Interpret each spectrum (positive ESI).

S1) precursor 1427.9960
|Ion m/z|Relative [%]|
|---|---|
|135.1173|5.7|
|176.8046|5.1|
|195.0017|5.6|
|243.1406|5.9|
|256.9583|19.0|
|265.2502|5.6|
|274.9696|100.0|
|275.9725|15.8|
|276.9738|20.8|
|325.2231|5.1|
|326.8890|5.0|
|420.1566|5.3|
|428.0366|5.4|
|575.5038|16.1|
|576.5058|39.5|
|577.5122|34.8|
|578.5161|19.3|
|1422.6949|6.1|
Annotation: Ion formula probably C79H145O17P2+. The call may need more than this one scan. Elutes at 25.0 min.

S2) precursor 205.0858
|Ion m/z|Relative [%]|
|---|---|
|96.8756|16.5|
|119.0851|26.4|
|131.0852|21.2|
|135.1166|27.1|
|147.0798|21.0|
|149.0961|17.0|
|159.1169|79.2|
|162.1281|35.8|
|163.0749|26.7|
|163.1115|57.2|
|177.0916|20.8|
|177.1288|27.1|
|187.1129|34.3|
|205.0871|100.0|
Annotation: Ion formula probably C12H13O3+. This scan alone may not settle the call. Elutes at 25.1 min.

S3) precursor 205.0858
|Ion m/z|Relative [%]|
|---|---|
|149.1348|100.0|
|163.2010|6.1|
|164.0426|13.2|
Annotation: Ion formula probably C12H13O3+. This scan alone may not settle the call. Some main peaks are unassigned, so the spectrum may be mixed. Elutes at 25.1 min.

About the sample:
Organism or sample type: Homo sapiens
Mass spectrometer: LTQ Orbitrap Velos
Study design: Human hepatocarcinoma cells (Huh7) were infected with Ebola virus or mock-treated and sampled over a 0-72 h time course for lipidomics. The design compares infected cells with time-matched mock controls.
Treatment: mock infection (no virus)
Extract: chloroform/methanol lipid phase (MPLEx)
Material: hepatocarcinoma cell line cells
Time: 24 h
Method: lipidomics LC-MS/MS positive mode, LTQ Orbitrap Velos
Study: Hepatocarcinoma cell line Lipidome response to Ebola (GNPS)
Tags: omics, lipidomics, Ebola
